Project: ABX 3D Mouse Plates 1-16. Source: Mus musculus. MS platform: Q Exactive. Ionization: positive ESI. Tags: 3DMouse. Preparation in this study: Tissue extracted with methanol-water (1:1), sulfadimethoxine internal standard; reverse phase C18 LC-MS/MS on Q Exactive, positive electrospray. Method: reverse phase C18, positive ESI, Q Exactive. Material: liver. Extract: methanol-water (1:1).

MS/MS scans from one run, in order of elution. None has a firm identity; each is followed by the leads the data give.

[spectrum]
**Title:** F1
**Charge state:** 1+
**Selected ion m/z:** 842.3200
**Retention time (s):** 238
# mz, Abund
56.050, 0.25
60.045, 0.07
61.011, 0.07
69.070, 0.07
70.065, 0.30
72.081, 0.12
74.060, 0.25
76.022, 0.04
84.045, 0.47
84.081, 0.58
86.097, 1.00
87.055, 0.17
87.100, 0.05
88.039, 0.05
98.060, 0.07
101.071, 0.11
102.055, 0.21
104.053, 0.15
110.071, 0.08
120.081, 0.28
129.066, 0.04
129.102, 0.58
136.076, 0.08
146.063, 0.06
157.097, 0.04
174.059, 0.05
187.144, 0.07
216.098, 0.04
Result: By mass alone: 136.076 C8H10NO+, 129.102 C6H13N2O+, 120.081 C8H10N+, 110.071 C5H8N3+, 102.055 C4H8NO2+, 101.071 C4H9N2O+, 98.060 C5H8NO+, 88.039 C3H6NO2+, 87.055 C3H7N2O+, 86.097 C5H12N+, 84.081 C5H10N+, 84.045 C4H6NO+, 74.060 C3H8NO+, 72.081 C4H10N+, 70.065 C4H8N+, 69.070 C5H9+, 60.045 C2H6NO+, 56.050 C3H6N+. Formula: undetermined. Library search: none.

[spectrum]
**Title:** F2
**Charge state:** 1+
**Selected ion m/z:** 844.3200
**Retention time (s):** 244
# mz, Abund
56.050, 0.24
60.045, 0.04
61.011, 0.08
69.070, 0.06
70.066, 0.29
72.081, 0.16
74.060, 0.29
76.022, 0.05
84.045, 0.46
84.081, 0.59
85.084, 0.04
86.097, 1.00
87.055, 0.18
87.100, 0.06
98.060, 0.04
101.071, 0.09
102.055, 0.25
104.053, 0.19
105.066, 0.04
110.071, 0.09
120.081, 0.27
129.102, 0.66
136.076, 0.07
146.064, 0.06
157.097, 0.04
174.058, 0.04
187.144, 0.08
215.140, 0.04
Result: By mass alone: 136.076 C8H10NO+, 129.102 C6H13N2O+, 120.081 C8H10N+, 110.071 C5H8N3+, 102.055 C4H8NO2+, 101.071 C4H9N2O+, 87.055 C3H7N2O+, 86.097 C5H12N+, 84.081 C5H10N+, 84.045 C4H6NO+, 74.060 C3H8NO+, 72.081 C4H10N+, 70.066 C4H8N+, 69.070 C5H9+, 56.050 C3H6N+. Formula: undetermined. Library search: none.

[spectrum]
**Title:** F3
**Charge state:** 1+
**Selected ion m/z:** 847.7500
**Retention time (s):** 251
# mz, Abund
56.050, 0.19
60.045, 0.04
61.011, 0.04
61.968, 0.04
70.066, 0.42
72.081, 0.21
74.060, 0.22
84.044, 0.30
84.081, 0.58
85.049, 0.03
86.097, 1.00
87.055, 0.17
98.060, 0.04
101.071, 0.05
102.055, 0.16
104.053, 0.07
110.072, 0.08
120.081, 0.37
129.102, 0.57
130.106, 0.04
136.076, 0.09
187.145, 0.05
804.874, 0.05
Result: By mass alone: 136.076 C8H10NO+, 129.102 C6H13N2O+, 120.081 C8H10N+, 110.072 C5H8N3+, 102.055 C4H8NO2+, 101.071 C4H9N2O+, 87.055 C3H7N2O+, 86.097 C5H12N+, 84.081 C5H10N+, 84.044 C4H6NO+, 74.060 C3H8NO+, 72.081 C4H10N+, 70.066 C4H8N+, 56.050 C3H6N+. Formula: undetermined. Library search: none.

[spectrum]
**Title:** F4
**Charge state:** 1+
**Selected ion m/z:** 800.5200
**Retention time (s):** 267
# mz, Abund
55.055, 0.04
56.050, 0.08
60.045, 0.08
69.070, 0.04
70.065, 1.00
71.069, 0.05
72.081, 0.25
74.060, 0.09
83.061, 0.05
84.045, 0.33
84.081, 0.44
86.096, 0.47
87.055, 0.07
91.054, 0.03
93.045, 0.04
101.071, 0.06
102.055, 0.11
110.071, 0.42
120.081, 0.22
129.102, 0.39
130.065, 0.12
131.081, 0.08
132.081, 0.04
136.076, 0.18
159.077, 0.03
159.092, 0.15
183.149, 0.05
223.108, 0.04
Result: By mass alone: 159.092 C10H11N2+, 136.076 C8H10NO+, 131.081 C5H11N2O2+, 130.065 C9H8N+, 129.102 C6H13N2O+, 120.081 C8H10N+, 110.071 C5H8N3+, 102.055 C4H8NO2+, 101.071 C4H9N2O+, 87.055 C3H7N2O+, 86.096 C5H12N+, 84.081 C5H10N+, 84.045 C4H6NO+, 74.060 C3H8NO+, 72.081 C4H10N+, 70.065 C4H8N+, 60.045 C2H6NO+, 56.050 C3H6N+. Formula: undetermined. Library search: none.

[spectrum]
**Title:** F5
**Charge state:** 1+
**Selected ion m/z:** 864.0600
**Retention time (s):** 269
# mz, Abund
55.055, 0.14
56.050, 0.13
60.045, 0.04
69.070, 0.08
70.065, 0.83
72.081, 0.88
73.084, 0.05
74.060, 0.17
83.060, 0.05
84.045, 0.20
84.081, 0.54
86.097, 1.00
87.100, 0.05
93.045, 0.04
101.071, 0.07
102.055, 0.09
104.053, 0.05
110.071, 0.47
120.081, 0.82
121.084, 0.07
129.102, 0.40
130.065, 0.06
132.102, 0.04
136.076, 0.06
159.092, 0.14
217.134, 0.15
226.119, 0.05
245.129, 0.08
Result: By mass alone: 159.092 C10H11N2+, 136.076 C8H10NO+, 130.065 C9H8N+, 129.102 C6H13N2O+, 120.081 C8H10N+, 110.071 C5H8N3+, 102.055 C4H8NO2+, 101.071 C4H9N2O+, 86.097 C5H12N+, 84.081 C5H10N+, 84.045 C4H6NO+, 74.060 C3H8NO+, 72.081 C4H10N+, 70.065 C4H8N+, 69.070 C5H9+, 56.050 C3H6N+, 55.055 C4H7+. Formula: undetermined. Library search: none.

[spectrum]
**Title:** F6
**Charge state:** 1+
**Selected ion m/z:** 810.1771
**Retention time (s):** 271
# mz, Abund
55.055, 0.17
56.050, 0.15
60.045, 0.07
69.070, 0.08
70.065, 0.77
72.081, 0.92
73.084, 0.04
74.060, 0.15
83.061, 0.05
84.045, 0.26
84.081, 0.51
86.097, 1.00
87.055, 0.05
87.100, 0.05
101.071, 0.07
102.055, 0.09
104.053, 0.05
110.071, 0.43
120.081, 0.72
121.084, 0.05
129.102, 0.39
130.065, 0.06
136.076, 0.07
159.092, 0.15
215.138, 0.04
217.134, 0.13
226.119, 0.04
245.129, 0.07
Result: By mass alone: 159.092 C10H11N2+, 136.076 C8H10NO+, 130.065 C9H8N+, 129.102 C6H13N2O+, 120.081 C8H10N+, 110.071 C5H8N3+, 102.055 C4H8NO2+, 101.071 C4H9N2O+, 86.097 C5H12N+, 84.081 C5H10N+, 84.045 C4H6NO+, 74.060 C3H8NO+, 72.081 C4H10N+, 70.065 C4H8N+, 69.070 C5H9+, 60.045 C2H6NO+, 56.050 C3H6N+, 55.055 C4H7+. Formula: undetermined. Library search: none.

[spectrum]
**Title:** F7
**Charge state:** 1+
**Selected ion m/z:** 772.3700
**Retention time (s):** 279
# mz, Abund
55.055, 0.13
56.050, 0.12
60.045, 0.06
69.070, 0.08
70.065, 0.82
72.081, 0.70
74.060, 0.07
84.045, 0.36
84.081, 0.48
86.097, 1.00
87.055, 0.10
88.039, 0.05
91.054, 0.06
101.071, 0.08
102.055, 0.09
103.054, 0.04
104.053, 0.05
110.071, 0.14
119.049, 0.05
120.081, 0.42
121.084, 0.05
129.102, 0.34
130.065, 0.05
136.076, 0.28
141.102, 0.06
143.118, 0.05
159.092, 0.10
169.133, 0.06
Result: By mass alone: 159.092 C10H11N2+, 143.118 C7H15N2O+, 141.102 C7H13N2O+, 136.076 C8H10NO+, 130.065 C9H8N+, 129.102 C6H13N2O+, 120.081 C8H10N+, 110.071 C5H8N3+, 102.055 C4H8NO2+, 101.071 C4H9N2O+, 91.054 C7H7+, 87.055 C3H7N2O+, 86.097 C5H12N+, 84.081 C5H10N+, 84.045 C4H6NO+, 74.060 C3H8NO+, 72.081 C4H10N+, 70.065 C4H8N+, 69.070 C5H9+, 60.045 C2H6NO+, 56.050 C3H6N+, 55.055 C4H7+. Formula: undetermined. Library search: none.

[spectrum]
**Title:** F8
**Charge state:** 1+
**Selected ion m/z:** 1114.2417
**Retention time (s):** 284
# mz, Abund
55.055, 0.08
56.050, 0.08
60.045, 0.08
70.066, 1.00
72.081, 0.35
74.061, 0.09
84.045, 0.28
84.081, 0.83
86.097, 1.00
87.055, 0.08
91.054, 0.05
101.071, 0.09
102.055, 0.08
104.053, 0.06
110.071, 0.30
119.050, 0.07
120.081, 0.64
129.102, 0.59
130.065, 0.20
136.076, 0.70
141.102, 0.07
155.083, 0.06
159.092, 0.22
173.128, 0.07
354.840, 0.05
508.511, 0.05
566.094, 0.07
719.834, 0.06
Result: By mass alone: 159.092 C10H11N2+, 141.102 C7H13N2O+, 136.076 C8H10NO+, 130.065 C9H8N+, 129.102 C6H13N2O+, 120.081 C8H10N+, 110.071 C5H8N3+, 102.055 C4H8NO2+, 101.071 C4H9N2O+, 91.054 C7H7+, 87.055 C3H7N2O+, 86.097 C5H12N+, 84.081 C5H10N+, 84.045 C4H6NO+, 74.061 C3H8NO+, 72.081 C4H10N+, 70.066 C4H8N+, 60.045 C2H6NO+, 56.050 C3H6N+, 55.055 C4H7+. Formula: undetermined. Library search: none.

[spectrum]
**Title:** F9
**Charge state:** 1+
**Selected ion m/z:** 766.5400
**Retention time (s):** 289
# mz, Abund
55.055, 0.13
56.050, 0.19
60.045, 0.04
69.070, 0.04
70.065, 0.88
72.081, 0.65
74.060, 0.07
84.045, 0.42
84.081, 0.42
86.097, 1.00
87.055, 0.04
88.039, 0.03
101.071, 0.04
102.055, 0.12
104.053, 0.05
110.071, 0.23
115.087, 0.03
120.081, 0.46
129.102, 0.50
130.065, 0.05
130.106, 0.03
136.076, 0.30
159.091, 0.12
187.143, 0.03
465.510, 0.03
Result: Ion formula probably C43H77NO8P+. Confidence 0.50.
Annotated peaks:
55.055 = C4H7+
56.050 = C3H6N+
69.070 = C5H9+
70.065 = C4H8N+
72.081 = C4H10N+
74.060 = C3H8NO+
84.045 = C4H6NO+
84.081 = C5H10N+
86.097 = C5H12N+
102.055 = C4H8NO2+
120.081 = C8H10N+
130.065 = C9H8N+
136.076 = C8H10NO+

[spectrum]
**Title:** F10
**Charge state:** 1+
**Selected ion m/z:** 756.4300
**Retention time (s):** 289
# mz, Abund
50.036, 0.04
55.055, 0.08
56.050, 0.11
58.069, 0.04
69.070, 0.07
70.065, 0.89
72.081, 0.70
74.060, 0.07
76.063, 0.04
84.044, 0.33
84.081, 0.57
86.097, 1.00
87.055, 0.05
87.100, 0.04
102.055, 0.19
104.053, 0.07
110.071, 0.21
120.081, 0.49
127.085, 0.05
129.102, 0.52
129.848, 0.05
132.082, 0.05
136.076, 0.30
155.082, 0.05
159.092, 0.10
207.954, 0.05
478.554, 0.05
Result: By mass alone: 159.092 C10H11N2+, 155.082 C7H11N2O2+, 136.076 C8H10NO+, 129.102 C6H13N2O+, 120.081 C8H10N+, 110.071 C5H8N3+, 102.055 C4H8NO2+, 87.055 C3H7N2O+, 86.097 C5H12N+, 84.081 C5H10N+, 84.044 C4H6NO+, 74.060 C3H8NO+, 72.081 C4H10N+, 70.065 C4H8N+, 69.070 C5H9+, 56.050 C3H6N+, 55.055 C4H7+. Formula: undetermined. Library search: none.

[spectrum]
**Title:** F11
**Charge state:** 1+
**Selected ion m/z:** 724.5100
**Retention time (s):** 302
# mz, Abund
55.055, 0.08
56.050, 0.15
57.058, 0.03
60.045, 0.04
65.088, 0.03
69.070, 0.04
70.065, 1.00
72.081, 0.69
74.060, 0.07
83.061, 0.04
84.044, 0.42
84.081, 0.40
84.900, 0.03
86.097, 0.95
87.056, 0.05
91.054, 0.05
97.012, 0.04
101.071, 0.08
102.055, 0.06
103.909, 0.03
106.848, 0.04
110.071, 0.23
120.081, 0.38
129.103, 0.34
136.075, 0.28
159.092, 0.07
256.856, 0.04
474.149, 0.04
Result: By mass alone: 159.092 C10H11N2+, 129.103 C6H13N2O+, 120.081 C8H10N+, 110.071 C5H8N3+, 102.055 C4H8NO2+, 101.071 C4H9N2O+, 91.054 C7H7+, 87.056 C3H7N2O+, 86.097 C5H12N+, 84.081 C5H10N+, 84.044 C4H6NO+, 74.060 C3H8NO+, 72.081 C4H10N+, 70.065 C4H8N+, 56.050 C3H6N+, 55.055 C4H7+. Candidate ion formulas, none certain: C39H70N3O9+ 0.12. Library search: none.

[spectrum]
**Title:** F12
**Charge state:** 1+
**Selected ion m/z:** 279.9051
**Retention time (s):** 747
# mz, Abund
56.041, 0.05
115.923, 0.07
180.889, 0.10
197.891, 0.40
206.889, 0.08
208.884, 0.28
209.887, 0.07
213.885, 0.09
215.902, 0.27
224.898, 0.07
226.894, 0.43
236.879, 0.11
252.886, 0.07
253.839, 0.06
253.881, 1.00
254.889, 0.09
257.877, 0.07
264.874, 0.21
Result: Reads as inorganic or metal-containing ion. Confidence 0.80.
